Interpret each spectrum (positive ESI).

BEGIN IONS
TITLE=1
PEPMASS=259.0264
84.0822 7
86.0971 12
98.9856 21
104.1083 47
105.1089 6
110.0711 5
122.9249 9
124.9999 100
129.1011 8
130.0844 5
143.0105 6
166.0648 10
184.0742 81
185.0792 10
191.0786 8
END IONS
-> No confident match or formula. tR 13 s.

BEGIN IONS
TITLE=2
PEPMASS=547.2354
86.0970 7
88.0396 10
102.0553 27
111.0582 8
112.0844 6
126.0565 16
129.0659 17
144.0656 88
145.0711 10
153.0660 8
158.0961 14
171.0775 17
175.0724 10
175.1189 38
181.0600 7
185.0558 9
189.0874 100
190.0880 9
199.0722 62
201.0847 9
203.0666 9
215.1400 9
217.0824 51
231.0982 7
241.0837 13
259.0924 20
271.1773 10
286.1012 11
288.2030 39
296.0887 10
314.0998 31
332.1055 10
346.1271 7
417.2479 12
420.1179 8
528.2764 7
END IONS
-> Fragments with one fitting formula: 102.0553 C4H8NO2+, 88.0396 C3H6NO2+, 86.0970 C5H12N+. tR 97 s.

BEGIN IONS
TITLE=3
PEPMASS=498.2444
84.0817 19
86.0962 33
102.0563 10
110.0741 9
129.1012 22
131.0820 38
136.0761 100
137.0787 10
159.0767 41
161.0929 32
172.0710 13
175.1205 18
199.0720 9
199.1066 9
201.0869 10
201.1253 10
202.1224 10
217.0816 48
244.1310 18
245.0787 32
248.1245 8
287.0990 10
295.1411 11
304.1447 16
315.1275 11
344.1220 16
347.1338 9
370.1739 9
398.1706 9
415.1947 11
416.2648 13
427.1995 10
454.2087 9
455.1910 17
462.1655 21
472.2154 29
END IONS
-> Fragments with one fitting formula: 172.0710 C6H10N3O3+, 102.0563 C4H8NO2+, 86.0962 C5H12N+, 84.0817 C5H10N+. tR 156 s.

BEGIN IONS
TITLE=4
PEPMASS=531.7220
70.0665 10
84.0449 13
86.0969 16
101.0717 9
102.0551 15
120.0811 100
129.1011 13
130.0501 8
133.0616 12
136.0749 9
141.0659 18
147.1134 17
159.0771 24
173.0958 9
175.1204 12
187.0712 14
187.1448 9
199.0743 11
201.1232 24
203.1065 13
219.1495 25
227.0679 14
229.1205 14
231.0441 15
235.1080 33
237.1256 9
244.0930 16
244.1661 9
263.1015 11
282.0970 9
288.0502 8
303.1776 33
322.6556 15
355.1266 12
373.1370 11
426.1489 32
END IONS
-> Fragments with one fitting formula: 102.0551 C4H8NO2+, 101.0717 C4H9N2O+, 86.0969 C5H12N+, 84.0449 C4H6NO+, 70.0665 C4H8N+. tR 170 s.

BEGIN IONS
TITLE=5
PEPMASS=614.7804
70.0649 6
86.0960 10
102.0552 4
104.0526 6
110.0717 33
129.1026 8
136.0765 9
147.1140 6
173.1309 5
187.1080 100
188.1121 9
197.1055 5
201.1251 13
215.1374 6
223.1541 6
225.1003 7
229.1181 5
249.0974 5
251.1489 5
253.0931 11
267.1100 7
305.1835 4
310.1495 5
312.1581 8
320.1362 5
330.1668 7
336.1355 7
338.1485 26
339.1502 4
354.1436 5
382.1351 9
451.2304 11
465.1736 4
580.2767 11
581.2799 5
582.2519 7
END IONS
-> Fragments with one fitting formula: 86.0960 C5H12N+, 70.0649 C4H8N+. tR 171 s.

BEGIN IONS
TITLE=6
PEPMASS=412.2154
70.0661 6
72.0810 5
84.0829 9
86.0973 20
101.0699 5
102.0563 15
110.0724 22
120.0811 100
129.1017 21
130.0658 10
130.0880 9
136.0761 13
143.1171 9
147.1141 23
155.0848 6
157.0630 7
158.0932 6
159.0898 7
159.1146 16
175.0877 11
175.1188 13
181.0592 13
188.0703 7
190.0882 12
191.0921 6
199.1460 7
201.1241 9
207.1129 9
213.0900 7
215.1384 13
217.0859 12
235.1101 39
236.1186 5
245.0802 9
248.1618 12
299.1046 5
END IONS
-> Fragments with one fitting formula: 130.0880 C6H12NO2+, 130.0658 C9H8N+, 102.0563 C4H8NO2+, 86.0973 C5H12N+, 72.0810 C4H10N+, 70.0661 C4H8N+. tR 177 s.

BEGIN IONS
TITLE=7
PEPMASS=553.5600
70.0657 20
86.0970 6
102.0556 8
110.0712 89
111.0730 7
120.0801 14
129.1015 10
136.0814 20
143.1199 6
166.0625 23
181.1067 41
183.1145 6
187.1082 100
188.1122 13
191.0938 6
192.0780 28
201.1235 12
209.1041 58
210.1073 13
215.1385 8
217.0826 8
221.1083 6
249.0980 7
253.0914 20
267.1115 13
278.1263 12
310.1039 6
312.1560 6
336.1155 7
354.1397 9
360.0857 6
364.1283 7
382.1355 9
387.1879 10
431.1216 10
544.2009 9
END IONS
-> Fragments with one fitting formula: 143.1199 C7H15N2O+, 102.0556 C4H8NO2+, 86.0970 C5H12N+, 70.0657 C4H8N+. tR 179 s.

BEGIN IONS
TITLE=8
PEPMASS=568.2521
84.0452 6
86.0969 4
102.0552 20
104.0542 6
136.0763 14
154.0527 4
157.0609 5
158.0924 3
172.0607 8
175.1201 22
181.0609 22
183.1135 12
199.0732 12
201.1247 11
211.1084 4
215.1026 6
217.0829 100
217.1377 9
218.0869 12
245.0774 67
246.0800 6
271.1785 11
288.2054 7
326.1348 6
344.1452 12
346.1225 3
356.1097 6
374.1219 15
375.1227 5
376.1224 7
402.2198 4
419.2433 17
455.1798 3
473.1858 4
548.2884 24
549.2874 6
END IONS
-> Fragments with one fitting formula: 102.0552 C4H8NO2+, 84.0452 C4H6NO+. tR 185 s.

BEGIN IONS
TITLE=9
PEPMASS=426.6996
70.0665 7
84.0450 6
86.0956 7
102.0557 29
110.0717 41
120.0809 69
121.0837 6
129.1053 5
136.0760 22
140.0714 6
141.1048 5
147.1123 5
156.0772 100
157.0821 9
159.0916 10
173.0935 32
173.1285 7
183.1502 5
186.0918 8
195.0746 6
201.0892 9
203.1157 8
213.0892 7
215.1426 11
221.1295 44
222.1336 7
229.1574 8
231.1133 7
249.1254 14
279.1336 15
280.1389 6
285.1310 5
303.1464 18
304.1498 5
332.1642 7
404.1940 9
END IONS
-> Fragments with one fitting formula: 147.1123 C6H15N2O2+, 102.0557 C4H8NO2+, 86.0956 C5H12N+, 84.0450 C4H6NO+, 70.0665 C4H8N+. tR 186 s.

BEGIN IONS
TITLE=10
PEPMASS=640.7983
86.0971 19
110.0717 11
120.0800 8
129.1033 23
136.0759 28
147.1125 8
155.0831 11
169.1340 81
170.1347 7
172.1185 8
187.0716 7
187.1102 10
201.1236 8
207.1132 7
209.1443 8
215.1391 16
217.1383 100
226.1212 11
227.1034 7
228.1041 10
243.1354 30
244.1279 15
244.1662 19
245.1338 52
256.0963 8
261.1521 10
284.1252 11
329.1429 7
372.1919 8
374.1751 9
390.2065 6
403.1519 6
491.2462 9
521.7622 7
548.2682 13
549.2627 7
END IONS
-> Fragments with one fitting formula: 147.1125 C6H15N2O2+, 86.0971 C5H12N+. tR 193 s.

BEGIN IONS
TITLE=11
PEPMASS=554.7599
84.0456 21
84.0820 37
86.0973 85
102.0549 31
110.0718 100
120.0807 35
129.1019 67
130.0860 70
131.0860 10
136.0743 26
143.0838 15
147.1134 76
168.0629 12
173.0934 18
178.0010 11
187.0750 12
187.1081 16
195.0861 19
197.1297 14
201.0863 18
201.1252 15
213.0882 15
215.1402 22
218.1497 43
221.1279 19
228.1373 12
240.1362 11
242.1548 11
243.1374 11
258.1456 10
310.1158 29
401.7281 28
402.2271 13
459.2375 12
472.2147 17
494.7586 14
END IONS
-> Fragments with one fitting formula: 102.0549 C4H8NO2+, 86.0973 C5H12N+, 84.0820 C5H10N+, 84.0456 C4H6NO+. tR 206 s.

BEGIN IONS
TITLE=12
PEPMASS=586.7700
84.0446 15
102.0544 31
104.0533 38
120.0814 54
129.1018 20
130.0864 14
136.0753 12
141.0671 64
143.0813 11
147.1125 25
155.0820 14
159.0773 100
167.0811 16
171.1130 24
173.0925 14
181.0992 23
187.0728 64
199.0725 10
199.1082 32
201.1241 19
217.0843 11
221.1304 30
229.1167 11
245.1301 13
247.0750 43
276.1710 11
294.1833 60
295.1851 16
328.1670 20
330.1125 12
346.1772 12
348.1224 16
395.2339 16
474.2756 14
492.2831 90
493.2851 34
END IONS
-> Fragments with one fitting formula: 147.1125 C6H15N2O2+, 102.0544 C4H8NO2+. tR 210 s.

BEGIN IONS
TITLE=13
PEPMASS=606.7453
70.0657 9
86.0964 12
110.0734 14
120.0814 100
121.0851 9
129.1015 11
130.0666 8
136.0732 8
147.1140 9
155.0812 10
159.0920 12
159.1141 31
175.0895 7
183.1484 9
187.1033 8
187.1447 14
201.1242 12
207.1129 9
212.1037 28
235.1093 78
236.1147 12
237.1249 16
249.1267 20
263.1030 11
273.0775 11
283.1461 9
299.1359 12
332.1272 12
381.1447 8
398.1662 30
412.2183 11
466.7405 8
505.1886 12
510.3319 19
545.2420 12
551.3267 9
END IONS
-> Fragments with one fitting formula: 130.0666 C9H8N+, 86.0964 C5H12N+, 70.0657 C4H8N+. tR 213 s.

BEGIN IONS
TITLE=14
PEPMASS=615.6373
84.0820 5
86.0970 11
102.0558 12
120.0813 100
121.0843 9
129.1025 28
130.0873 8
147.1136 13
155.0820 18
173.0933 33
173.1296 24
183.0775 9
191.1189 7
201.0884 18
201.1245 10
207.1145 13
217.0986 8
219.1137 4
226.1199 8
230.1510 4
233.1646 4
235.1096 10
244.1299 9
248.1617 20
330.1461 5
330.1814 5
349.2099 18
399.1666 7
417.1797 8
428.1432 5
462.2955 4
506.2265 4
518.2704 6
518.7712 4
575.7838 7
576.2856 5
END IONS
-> Fragments with one fitting formula: 102.0558 C4H8NO2+, 86.0970 C5H12N+, 84.0820 C5H10N+. tR 213 s.

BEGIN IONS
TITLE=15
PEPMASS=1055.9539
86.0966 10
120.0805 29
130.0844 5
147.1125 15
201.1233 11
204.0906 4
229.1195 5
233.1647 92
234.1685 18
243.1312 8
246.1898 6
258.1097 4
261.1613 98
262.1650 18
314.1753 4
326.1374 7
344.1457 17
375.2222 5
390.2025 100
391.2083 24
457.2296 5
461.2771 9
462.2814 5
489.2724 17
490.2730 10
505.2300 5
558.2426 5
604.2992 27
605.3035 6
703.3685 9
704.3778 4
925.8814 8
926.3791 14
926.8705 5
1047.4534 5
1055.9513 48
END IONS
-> Fragments with one fitting formula: 147.1125 C6H15N2O2+, 86.0966 C5H12N+. tR 214 s.

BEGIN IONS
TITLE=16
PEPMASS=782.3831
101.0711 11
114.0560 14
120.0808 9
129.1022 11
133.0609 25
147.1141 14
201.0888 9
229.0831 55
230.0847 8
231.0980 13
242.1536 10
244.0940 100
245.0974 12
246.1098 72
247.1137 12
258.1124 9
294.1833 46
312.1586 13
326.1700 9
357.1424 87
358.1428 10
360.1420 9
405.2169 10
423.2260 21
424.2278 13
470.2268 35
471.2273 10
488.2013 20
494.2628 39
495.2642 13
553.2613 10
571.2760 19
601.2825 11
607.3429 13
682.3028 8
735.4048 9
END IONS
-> Fragments with one fitting formula: 114.0560 C5H8NO2+, 101.0711 C4H9N2O+. tR 219 s.

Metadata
Organism: Mus musculus
Instrument: impact
Preparation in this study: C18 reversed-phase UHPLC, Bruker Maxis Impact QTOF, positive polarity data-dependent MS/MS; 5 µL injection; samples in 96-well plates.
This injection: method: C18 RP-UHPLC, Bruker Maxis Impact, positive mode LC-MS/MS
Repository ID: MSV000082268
